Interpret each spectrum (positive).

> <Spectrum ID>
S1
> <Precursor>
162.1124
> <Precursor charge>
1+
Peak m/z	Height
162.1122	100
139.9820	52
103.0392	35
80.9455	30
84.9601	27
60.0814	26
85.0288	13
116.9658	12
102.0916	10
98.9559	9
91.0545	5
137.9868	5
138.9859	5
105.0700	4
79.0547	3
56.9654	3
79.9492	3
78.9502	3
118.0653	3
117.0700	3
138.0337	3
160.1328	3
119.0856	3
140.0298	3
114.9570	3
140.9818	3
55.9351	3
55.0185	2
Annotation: Composition C7H16NO3+; not identified further. Retention 1.5 min.

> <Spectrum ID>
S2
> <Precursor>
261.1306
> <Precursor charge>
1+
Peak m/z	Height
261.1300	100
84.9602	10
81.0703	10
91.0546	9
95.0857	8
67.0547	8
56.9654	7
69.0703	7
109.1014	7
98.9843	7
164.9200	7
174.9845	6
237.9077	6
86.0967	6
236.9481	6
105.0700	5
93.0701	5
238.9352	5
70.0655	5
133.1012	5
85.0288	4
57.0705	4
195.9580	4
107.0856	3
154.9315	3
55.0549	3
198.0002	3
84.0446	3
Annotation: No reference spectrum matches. No confident formula. Fragments with one fitting formula: 133.1012 C10H13+, 109.1014 C8H13+, 107.0856 C8H11+, 105.0700 C8H9+, 95.0857 C7H11+, 93.0701 C7H9+, 91.0546 C7H7+, 86.0967 C5H12N+, 84.0446 C4H6NO+, 81.0703 C6H9+, 70.0655 C4H8N+, 69.0703 C5H9+, 67.0547 C5H7+, 57.0705 C4H9+, 55.0549 C4H7+. Often a marker: 91.0546 (benzyl or tropylium), 86.0967 (leucine or isoleucine immonium), 84.0446 (glutamate or glutamine fragment); isomers are possible. Retention 1.5 min.

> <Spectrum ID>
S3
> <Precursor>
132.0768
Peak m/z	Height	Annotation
90.0553	100	C3H8NO2+ (loss of CH2N2)
132.0767	59	C4H10N3O2+ precursor
86.0968	14
122.0192	8
84.0448	7
89.9402	5
74.0241	5	C2H4NO2+ (loss of C2H6N2)
87.0556	4	C3H7N2O+ (loss of CH3NO)
91.0588	4
99.0036	3
71.9298	3
114.0666	3
107.9507	2
97.0077	2
72.9376	2
113.9639	2
Annotation: Likely Creatine, CN(CC(=O)O)C(=N)N (C4H9N3O2, [M+H]+). Retention 1.5 min.
Structure candidates for C4H9N3O2 [M+H]+, most likely first: Creatine, CN(CC(=O)O)C(=N)N: 0.81; not listed: 0.19

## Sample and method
Source: Mus musculus
Instrument: Q Exactive
Run details: material: heart slices; extract: dichloromethane-methanol (3:1); method: C8 column, positive mode, Q Exactive
Dataset: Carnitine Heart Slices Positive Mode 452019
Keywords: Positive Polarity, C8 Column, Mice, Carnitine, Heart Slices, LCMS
